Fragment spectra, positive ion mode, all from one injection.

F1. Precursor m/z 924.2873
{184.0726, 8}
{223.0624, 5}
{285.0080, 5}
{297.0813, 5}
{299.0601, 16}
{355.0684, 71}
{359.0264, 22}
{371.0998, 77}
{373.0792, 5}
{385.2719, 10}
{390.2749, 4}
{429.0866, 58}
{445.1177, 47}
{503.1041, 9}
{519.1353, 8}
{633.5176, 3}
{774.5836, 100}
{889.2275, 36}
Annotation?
Reads as siloxane background ion. (p = 0.95). RT = 405 s

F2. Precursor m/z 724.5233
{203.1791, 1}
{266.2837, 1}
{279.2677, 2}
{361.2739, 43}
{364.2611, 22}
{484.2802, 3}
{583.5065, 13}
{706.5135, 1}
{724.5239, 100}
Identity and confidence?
A weak lead: PE O-36:5, C41H74NO7P, [M+H]+. (p = 0.59). RT = 406 s.
Peak formulas, by exact mass: 724.5239 C41H75NO7P+ precursor; 583.5065 C39H67O3+; 484.2802 C25H43NO6P+; 361.2739 C23H37O3+

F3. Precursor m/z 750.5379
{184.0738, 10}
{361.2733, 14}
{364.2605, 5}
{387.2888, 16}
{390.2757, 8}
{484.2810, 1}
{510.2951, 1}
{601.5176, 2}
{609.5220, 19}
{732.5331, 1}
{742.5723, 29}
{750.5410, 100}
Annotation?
Composition C43H77NO7P+; not identified further. (p = 0.98). RT = 407 s.
Peak formulas, by exact mass: 750.5410 C43H77NO7P+ precursor; 609.5220 C41H69O3+; 601.5176 C39H69O4+; 484.2810 C25H43NO6P+; 390.2757 C20H41NO4P+; 387.2888 C25H39O3+; 361.2733 C23H37O3+; 184.0738 C5H15NO4P+

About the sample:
Run type: pooled QC
Dataset: Metabolomics Workbench ST000668 - GNPS - Diet manipulation on the lipidome
MassIVE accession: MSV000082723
